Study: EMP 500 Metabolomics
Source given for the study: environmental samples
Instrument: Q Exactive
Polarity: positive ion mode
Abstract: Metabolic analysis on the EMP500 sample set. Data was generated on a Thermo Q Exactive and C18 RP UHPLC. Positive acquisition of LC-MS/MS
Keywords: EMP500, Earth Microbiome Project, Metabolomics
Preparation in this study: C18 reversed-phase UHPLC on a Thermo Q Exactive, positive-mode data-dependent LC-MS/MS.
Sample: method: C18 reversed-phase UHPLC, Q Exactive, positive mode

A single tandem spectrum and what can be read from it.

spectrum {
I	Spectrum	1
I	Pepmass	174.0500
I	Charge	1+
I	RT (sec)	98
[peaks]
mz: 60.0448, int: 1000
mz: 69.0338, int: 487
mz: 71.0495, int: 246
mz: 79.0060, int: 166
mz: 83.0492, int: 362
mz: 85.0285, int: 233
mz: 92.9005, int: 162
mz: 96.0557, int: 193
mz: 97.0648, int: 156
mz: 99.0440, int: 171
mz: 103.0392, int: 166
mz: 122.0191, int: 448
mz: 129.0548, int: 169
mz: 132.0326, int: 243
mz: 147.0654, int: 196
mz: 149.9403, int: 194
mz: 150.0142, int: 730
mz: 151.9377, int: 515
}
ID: By mass alone: 103.0392 C4H7O3+, 60.0448 C2H6NO+.
